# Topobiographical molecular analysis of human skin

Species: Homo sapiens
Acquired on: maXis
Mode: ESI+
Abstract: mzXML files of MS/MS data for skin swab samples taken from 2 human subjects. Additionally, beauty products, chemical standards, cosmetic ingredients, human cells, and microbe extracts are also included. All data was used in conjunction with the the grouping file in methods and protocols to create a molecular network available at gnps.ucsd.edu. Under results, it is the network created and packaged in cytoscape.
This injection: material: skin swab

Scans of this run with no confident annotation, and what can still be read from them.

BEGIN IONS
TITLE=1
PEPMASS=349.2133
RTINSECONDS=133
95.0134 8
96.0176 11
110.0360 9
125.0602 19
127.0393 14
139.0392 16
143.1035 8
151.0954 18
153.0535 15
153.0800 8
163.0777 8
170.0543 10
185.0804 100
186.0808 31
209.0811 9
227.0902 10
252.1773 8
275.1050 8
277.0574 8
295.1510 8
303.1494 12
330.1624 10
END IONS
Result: Best ion formula, uncertain: C22H30NaO2+. This ion alone may not settle the call.

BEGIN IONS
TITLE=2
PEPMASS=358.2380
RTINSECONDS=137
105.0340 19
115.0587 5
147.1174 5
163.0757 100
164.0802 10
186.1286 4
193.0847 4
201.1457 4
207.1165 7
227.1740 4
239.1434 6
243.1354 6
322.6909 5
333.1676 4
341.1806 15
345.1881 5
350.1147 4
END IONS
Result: Best ion formula, uncertain: C22H32NO3+. Confidence 0.69.
Annotated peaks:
105.0340 C7H5O+
147.1174 C11H15+
163.0757 C10H11O2+
186.1286 C13H16N+
193.0847 C11H13O3+
201.1457 C11H21O3+
239.1434 C17H19O+
243.1354 C16H19O2+

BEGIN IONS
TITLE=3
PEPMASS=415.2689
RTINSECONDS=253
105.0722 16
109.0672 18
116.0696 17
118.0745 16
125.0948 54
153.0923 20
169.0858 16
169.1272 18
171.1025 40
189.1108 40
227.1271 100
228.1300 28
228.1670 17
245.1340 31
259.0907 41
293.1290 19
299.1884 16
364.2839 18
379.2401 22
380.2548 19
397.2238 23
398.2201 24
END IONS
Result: Best ion formula, uncertain: C22H39O7+.

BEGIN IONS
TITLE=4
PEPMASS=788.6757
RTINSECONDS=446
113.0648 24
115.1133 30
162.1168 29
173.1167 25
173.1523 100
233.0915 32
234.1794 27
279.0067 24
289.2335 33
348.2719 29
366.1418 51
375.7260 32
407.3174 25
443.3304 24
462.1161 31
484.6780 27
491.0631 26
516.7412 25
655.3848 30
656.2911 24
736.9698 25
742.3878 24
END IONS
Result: Best ion formula, uncertain: C49H90NO6+.

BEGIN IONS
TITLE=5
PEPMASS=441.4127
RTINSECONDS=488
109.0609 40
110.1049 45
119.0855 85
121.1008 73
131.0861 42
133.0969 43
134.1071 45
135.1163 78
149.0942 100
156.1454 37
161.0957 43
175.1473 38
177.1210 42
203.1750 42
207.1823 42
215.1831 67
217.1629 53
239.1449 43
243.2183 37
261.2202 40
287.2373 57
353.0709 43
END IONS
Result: Best ion formula, uncertain: C31H53O+. This scan alone may not settle the call.

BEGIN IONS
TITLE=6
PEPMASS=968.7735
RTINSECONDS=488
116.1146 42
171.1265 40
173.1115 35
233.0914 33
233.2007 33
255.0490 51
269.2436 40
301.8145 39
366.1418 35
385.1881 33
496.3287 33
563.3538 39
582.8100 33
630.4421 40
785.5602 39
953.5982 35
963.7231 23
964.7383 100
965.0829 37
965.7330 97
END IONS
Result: Best ion formula, uncertain: C63H102NO6+.
